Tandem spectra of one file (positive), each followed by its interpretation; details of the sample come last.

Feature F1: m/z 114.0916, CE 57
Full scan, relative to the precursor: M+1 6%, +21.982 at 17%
Tall, >20%: 114.0916 [precursor]. Medium, 5-20%: 68.0500 [C4H6N+ loss of C2H6O] 69.0704 [C5H9+ loss of CH3NO] 72.9375 96.0812 [C6H10N+ loss of H2O] 79.0546 [C6H7+ loss of H2O + NH3] 86.0604 [C4H8NO+ loss of C2H4] 90.9481. Short, <5%: 55.0551 [C4H7+ loss of C2H5NO] 65.0438.
Identity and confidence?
[M+H]+ of C6H11NO; best candidate, uncertain: Caprolactam, OC1=NCCCCC1. A better scan would help confirm this. Estimated probability 0.50. Retention time: 186 s.
Candidates, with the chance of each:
Caprolactam, OC1=NCCCCC1 as [M+H]+ 50%
Aminocaproic acid, NCCCCCC(=O)O as [M+H-H2O]+ 6%
something else 44%

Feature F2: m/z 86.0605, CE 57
Tall, >20%: 86.0605 [precursor] 69.0704 69.0340 [C4H5O+ loss of NH3]. Medium, 5-20%: 57.0579 56.0500 [C3H6N+ loss of CH2O] 58.0657 [C3H8N+ loss of CO]. Short, <5%: 68.0499 [C4H6N+ loss of H2O] 65.0777 68.0455.
Best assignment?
Likely formula C4H7NO ([M+H]+, ion C4H8NO+). Estimated probability 0.94. The spectrum may be mixed. Retention time: 186 s.
Candidates, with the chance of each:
2-Pyrrolidinone, OC1=NCCC1 as [M+H]+ 12%
gamma-Aminobutyric acid, NCCCC(=O)O as [M+H-H2O]+ 4%
something else 84%

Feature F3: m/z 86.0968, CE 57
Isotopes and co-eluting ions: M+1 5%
Tall, >20%: 86.0969 [precursor] 69.0704 [C5H9+ loss of NH3]. Medium, 5-20%: 69.0341 57.0579 56.0501 [C3H6N+ loss of C2H6]. Short, <5%: 58.0657 [C3H8N+ loss of C2H4] 68.0501 66.0675.
Identity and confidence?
Likely formula C5H11N ([M+H]+, ion C5H12N+). Estimated probability 0.80. Retention time: 187 s.
Candidates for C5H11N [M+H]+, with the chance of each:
pentan-2-imine, CCCC(C)=N 15%
Piperidine, C1CCNCC1 10%
something else 75%

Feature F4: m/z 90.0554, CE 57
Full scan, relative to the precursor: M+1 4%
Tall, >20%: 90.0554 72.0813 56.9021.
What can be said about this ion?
The ion is C3H8NO2+. A better scan would help confirm this. Retention time: 188 s.

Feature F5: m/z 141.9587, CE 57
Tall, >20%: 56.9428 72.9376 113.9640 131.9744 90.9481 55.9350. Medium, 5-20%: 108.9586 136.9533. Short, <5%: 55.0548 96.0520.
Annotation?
Reads as inorganic or metal-containing ion. Estimated probability 0.80. Retention time: 188 s.

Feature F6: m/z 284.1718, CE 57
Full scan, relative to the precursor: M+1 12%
Tall, >20%: 110.0716 [C5H8N3+ loss of C7H14N2O3] 284.1717 [precursor] 156.0768 [C6H10N3O2+ loss of C6H12N2O] 83.0608 [C4H7N2+] 84.0812 [C5H10N+] 93.0451 [C5H5N2+ loss of C7H17N3O3]. Medium, 5-20%: 266.1613 [C12H20N5O2+ loss of H2O] 56.0501 [C3H6N+] 129.1025 [C6H13N2O+ loss of C6H9N3O2]. Short, <5%: 81.0452 [C4H5N2+].
Which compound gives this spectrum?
[M+H]+ of C12H21N5O3; a weak lead is Histidinyl-Lysine, NCCCCC(NC(=O)C(N)Cc1c[nH]cn1)C(=O)O or something close to it. Estimated probability 0.51. Retention time: 188 s.
Candidates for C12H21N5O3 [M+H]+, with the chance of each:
Histidinyl-Lysine, NCCCCC(NC(=O)C(N)Cc1c[nH]cn1)C(=O)O 33%
lysylhistidine, NCCCCC(N)C(=O)NC(Cc1cnc[nH]1)C(=O)O 14%
something else 53%

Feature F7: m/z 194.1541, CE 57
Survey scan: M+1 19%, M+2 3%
Tall, >20%: 194.1541 [precursor]. Medium, 5-20%: 188.9246 70.0656 [C4H8N+ loss of C8H12O]. Short, <5%: 67.0548 [C5H7+ loss of C7H13NO] 79.0546 [C6H7+ loss of C6H13NO] 81.0702 [C6H9+ loss of C6H11NO] 135.0440 84.0811 [C5H10N+ loss of C7H10O] 98.0605 [C5H8NO+ loss of C7H12] 107.0492 [C7H7O+ loss of C5H13N].
What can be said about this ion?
The ion is C12H20NO+. Estimated probability 0.99. Retention time: 189 s.

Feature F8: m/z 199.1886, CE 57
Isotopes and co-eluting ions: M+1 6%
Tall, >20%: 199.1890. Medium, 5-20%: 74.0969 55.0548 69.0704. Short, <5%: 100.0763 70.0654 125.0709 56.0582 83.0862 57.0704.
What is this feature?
[M+H]+ of C12H23NO; best candidate, uncertain: Azacyclotridecan-2-one, O=C1CCCCCCCCCCCN1. What was isolated is the M+1 isotope of that ion. Estimated probability 0.68. Retention time: 190 s.

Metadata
Instrument: Thermo Q Exactive HF hybrid Orbitrap
Run type: pooled QC
Sample metadata: factor: Pool; sample source: bacterial growth media; material: Media; chromatography: HILIC; ACQUITY UPLC BEH Amide (150 x 2.1mm,1.7um)
Project: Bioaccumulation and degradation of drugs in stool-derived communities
